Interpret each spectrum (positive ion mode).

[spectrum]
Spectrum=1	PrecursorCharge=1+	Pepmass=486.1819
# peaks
444.7750 / 4.98%
267.7145 / 6.02%
252.1080 / 100.00% <C9H18NO7+>
235.0821 / 13.73% <C9H15O7+>
217.0715 / 11.96% <C9H13O6+>
189.0767 / 29.98% <C8H13O5+>
170.8753 / 5.17%
163.0604 / 76.90% <C6H11O5+>
160.1437 / 4.56%
145.0497 / 17.74% <C6H9O4+>
135.0654 / 71.04% <C5H11O4+>
117.0548 / 72.36% <C5H9O3+>
105.1017 / 4.72%
91.0391 / 81.88% <C3H7O3+>
89.0599 / 41.80% <C4H9O2+>
86.0966 / 10.63%
84.0810 / 5.57%
81.0126 / 5.13%
72.0810 / 4.66%
70.0655 / 7.03%
63.0446 / 25.81% <C2H7O2+>
56.9210 / 4.27%
52.9224 / 4.49%
ID: Ion formula probably C18H32NO14+. Likely class: Carboxylic acids and derivatives. It comes off at 3.8 min.

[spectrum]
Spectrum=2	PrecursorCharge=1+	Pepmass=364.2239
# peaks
304.3186 / 1.14%
280.2929 / 1.07%
265.1553 / 4.93% <C14H21N2O3+ loss of C5H9NO>
220.2197 / 1.12%
199.1443 / 40.33% <C10H19N2O2+>
171.1493 / 90.04% <C9H19N2O+>
166.0862 / 10.80% <C9H12NO2+>
136.0615 / 2.10%
129.1018 / 1.23%
120.0809 / 5.51% <C8H10N+>
95.9213 / 1.07%
86.0964 / 1.79%
72.0811 / 100.00% <C4H10N+>
70.0653 / 1.62%
55.0548 / 1.20%
ID: Likely Val-Val-Phe, CC(C)C(N)C(=O)NC(C(=O)NC(Cc1ccccc1)C(=O)O)C(C)C or a close isomer (C19H29N3O4, [M+H]+). Likely class: Polypeptides. It comes off at 4.1 min.
Chance of each structure for C19H29N3O4 [M+H]+: Val-Val-Phe, CC(C)C(N)C(=O)NC(C(=O)NC(Cc1ccccc1)C(=O)O)C(C)C, p=0.76; not listed, p=0.24

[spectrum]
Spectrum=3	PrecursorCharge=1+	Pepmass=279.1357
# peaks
279.1368 / 42.99% <C14H19N2O4+ precursor>
262.1069 / 3.11%
215.1389 / 12.34%
180.1019 / 3.74%
173.1282 / 1.74%
166.0535 / 67.14% <C11H6N2+•>
156.0771 / 2.81%
149.0245 / 5.28%
147.0441 / 4.12% <C9H7O2+>
136.0759 / 91.26% <C8H10NO+>
130.0500 / 8.33% <C5H8NO3+>
129.1024 / 3.78%
120.0808 / 2.15%
119.0488 / 3.94%
116.0707 / 100.00% <C5H10NO2+>
114.0551 / 4.38% <C5H8NO2+>
110.0717 / 2.75%
102.0553 / 1.81%
91.0544 / 3.39%
86.0966 / 37.84% <C5H12N+>
86.0602 / 2.07%
84.0809 / 3.61%
84.0442 / 1.76%
75.0267 / 7.43%
74.0238 / 7.81% <C2H4NO2+>
72.0812 / 3.81%
70.0655 / 23.22% <C4H8N+>
69.0702 / 2.48%
60.0449 / 4.09% <C2H6NO+>
56.0500 / 1.99%
ID: [M+H]+ of C14H18N2O4; a weak lead is tyrosyl-proline, NC(Cc1ccc(O)cc1)C(=O)N1CCCC1C(=O)O or something close to it. It comes off at 1.3 min.

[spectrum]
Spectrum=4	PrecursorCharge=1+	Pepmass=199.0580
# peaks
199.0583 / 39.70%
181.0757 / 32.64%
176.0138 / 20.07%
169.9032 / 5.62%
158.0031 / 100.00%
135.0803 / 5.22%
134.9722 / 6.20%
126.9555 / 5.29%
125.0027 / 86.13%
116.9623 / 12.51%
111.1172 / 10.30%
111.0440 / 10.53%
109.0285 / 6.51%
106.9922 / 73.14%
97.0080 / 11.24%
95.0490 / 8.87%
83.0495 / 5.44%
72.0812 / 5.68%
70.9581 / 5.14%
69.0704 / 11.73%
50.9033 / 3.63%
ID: By mass alone: 95.0490 C6H7O+, 83.0495 C5H7O+, 69.0704 C5H9+. It comes off at 3.2 min.

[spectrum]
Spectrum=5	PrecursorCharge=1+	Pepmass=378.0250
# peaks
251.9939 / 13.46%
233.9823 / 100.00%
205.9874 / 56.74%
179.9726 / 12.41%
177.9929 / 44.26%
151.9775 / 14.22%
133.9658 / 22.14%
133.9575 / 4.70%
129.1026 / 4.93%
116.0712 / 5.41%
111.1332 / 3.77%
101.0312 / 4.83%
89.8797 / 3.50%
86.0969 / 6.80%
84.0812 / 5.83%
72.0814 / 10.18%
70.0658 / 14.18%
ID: Reads as inorganic or metal-containing ion. It comes off at 1.4 min.

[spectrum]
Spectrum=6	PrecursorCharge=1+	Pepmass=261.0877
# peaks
244.0969 / 2.57%
226.0868 / 1.40%
217.0978 / 2.07%
188.0708 / 100.00% <C11H10NO2+ loss of C2H3NO2>
184.0760 / 1.55%
170.0963 / 3.84%
170.0603 / 46.88% <C11H8NO+ loss of C2H5NO3>
158.1180 / 5.92%
156.0812 / 1.44%
145.0762 / 28.15% <C9H9N2+>
144.0804 / 3.31%
142.0657 / 5.71% <C10H8N+>
129.0548 / 1.41%
118.0651 / 1.57%
95.0492 / 1.14%
89.0596 / 1.17%
86.0966 / 1.73%
74.0241 / 6.21% <C2H4NO2+>
69.0704 / 3.60%
69.0339 / 1.77%
ID: [M+H]+ of C13H12N2O4; best candidate, uncertain: O=C(O)C1Cc2c([nH]c3ccccc23)C(C(=O)O)N1. It comes off at 3.7 min.
Chance of each structure for C13H12N2O4 [M+H]+: O=C(O)C1Cc2c([nH]c3ccccc23)C(C(=O)O)N1, p=0.53; O=CC(=O)NC(Cc1c[nH]c2ccccc12)C(=O)O (in silico), p=0.03; not listed, p=0.44

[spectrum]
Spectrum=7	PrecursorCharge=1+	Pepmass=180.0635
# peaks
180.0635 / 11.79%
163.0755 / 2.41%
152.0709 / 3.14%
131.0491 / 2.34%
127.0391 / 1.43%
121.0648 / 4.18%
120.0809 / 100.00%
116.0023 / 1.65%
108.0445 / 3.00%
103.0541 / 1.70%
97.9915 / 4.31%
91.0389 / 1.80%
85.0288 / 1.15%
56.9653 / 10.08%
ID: Ion formula probably C7H11NNaO3+. This ion alone may not settle the call. Some main peaks are unassigned, so the spectrum may be mixed. It comes off at 1.4 min.

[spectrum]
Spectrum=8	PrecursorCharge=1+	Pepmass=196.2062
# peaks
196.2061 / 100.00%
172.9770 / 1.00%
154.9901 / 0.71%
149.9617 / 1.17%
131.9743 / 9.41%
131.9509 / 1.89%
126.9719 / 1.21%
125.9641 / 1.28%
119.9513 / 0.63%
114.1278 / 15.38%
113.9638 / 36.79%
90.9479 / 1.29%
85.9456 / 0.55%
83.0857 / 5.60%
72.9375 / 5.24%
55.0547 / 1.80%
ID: The ion is C13H26N+. It comes off at 4.2 min.

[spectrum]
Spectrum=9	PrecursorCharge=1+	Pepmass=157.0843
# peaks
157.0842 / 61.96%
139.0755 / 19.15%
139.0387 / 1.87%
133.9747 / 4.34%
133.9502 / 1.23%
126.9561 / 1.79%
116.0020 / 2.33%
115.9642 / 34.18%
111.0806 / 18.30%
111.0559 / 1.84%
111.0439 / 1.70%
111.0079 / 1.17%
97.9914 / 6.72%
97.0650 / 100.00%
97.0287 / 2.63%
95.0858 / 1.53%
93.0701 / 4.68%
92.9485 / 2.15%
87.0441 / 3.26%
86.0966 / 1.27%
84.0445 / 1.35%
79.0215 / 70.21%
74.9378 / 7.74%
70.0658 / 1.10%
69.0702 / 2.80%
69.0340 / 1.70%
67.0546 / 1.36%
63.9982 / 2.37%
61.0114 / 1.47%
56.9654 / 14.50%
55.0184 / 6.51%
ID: By mass alone: 139.0755 C8H11O2+, 111.0806 C7H11O+, 97.0650 C6H9O+. It comes off at 1.4 min.

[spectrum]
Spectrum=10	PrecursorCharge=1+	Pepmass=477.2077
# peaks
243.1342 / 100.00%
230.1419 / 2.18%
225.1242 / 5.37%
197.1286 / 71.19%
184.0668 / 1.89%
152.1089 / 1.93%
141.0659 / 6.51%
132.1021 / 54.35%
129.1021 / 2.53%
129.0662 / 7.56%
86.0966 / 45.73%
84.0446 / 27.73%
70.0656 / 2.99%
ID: Tentative formulas, best first: C20H33N2O11+ (score 0.67, explains 95%). Under C20H33N2O11+: assigned ions: 243.1342 C11H19N2O4+, 225.1242 C11H17N2O3+, 197.1286 C10H17N2O2+, 141.0659 C6H9N2O2+, 132.1021 C6H14NO2+, 129.0662 C5H9N2O2+, 86.0966 C5H12N+, 84.0446 C4H6NO+. It comes off at 3.8 min.

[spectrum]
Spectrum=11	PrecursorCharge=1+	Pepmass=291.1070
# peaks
291.1088 / 13.95% <C12H19O8+ precursor>
219.0873 / 13.75% <C9H15O6+ loss of C3H4O2>
147.0654 / 100.00% <C6H11O4+>
145.0498 / 5.74% <C6H9O4+>
129.0548 / 26.88% <C6H9O3+>
103.0396 / 5.02% <C4H7O3+>
101.0599 / 7.66% <C5H9O2+>
91.0393 / 9.16% <C3H7O3+>
89.0598 / 18.38% <C4H9O2+>
75.0444 / 37.13% <C3H7O2+>
70.0657 / 3.39%
63.0449 / 4.32% <C2H7O2+>
57.0341 / 45.73% <C3H5O+>
ID: Ion formula probably C12H19O8+. This scan alone may not settle the call. It comes off at 3.7 min.

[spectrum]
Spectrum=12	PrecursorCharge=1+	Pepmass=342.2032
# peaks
342.2033 / 57.76% <C16H28N3O5+ precursor>
301.0735 / 100.00%
299.1969 / 7.10% <C15H27N2O4+ loss of HNCO>
296.1976 / 24.01% <C15H26N3O3+ loss of CH2O2>
280.1580 / 4.68%
279.1722 / 3.83%
261.1603 / 5.06% <C15H21N2O2+ loss of CH7NO3>
229.1560 / 6.70%
211.1447 / 8.60% <C11H19N2O2+>
209.1288 / 4.57% <C11H17N2O2+>
185.0925 / 27.32% <C8H13N2O3+>
183.1497 / 6.96% <C10H19N2O+>
158.1178 / 74.56% <C8H16NO2+>
146.0690 / 5.73%
140.1079 / 10.17% <C8H14NO+>
129.1024 / 4.45% <C6H13N2O+>
116.0707 / 17.82% <C5H10NO2+>
95.0864 / 3.55%
86.0970 / 12.99% <C5H12N+>
84.0816 / 3.63%
72.0814 / 4.24% <C4H10N+>
70.0655 / 42.68% <C4H8N+>
ID: The ion is C16H28N3O5+. Likely class: Carboxylic acids and derivatives. It comes off at 4.0 min.

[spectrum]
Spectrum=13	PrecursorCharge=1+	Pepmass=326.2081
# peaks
326.2077 / 10.74% <C16H28N3O4+ precursor>
213.1235 / 100.00% <C10H17N2O3+>
213.0466 / 1.46%
211.1443 / 37.43% <C11H19N2O2+>
210.0503 / 26.27%
210.0198 / 1.90%
207.0241 / 2.02%
183.1493 / 34.08% <C10H19N2O+>
176.9622 / 1.79%
164.9305 / 6.04%
144.0656 / 1.59%
136.0052 / 1.58%
135.0027 / 2.03%
131.0453 / 1.56%
126.0551 / 4.59% <C6H8NO2+>
116.0706 / 19.23% <C5H10NO2+>
110.0715 / 2.07%
98.0602 / 7.71% <C5H8NO+>
86.0965 / 24.22% <C5H12N+>
84.0809 / 2.81%
72.0812 / 2.86%
70.0655 / 86.62% <C4H8N+>
ID: [M+H]+ of C16H27N3O4; a weak lead is Ile-Pro-Pro, CCC(C)C(N)C(=O)N1CCCC1C(=O)N1CCCC1C(=O)O or something close to it. Likely class: Polypeptides. It comes off at 1.1 min.
Chance of each structure for C16H27N3O4 [M+H]+: Ile-Pro-Pro, CCC(C)C(N)C(=O)N1CCCC1C(=O)N1CCCC1C(=O)O, p=0.56; Leu-Pro-Pro, CC(C)CC(N)C(=O)N1CCCC1C(=O)N1CCCC1C(=O)O, p=0.13; not listed, p=0.31

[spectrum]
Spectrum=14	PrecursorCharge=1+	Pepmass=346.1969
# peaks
265.9631 / 1.31%
255.9035 / 1.35%
251.0818 / 3.11%
251.0434 / 2.89%
247.1292 / 3.09%
233.1136 / 9.74% <C9H17N2O5+>
233.0710 / 1.47%
233.0333 / 1.33%
213.1598 / 34.20% <C11H21N2O2+>
203.0527 / 3.13%
185.1650 / 83.50% <C10H21N2O+>
176.1030 / 1.41%
166.0870 / 1.90%
159.0766 / 2.36%
135.0031 / 2.60%
120.0807 / 3.26%
116.0708 / 1.41%
87.1001 / 1.21%
86.0966 / 100.00% <C5H12N+>
84.0812 / 2.36%
82.9451 / 1.49%
80.9482 / 1.81%
72.0812 / 44.87% <C4H10N+>
70.0657 / 2.59%
69.0703 / 2.29%
55.0548 / 1.59%
ID: Ion C15H28N3O6+, likely [M+H]+ of C15H27N3O6; structure open. Likely class: Polypeptides. It comes off at 1.1 min.
Chance of each structure for C15H27N3O6 [M+H]+: Leu-Val-Asp, CC(C)CC(N)C(=O)NC(C(=O)NC(CC(=O)O)C(=O)O)C(C)C, p=0.30; Ile-Val-Asp, CCC(C)C(N)C(=O)NC(C(=O)NC(CC(=O)O)C(=O)O)C(C)C, p=0.10; not listed, p=0.60

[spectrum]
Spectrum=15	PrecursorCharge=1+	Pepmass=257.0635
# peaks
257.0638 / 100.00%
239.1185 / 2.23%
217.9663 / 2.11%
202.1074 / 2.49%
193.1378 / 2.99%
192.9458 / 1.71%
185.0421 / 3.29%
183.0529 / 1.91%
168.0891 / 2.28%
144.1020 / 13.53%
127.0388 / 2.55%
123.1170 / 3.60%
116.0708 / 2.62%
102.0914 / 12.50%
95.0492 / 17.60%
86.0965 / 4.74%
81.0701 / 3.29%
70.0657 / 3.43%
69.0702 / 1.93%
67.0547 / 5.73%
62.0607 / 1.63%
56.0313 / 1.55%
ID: By mass alone: 127.0388 C6H7O3+, 95.0492 C6H7O+, 70.0657 C4H8N+, 69.0702 C5H9+, 67.0547 C5H7+. Possible markers: 70.0657 (proline immonium). It comes off at 4.0 min.

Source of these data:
Mass spectrometer: Q Exactive
This injection: method: reverse phase C18, positive ESI, Q Exactive; material: Pickles; extract: methanol-water 1:1
Study: Burger ingredients common human diet
MassIVE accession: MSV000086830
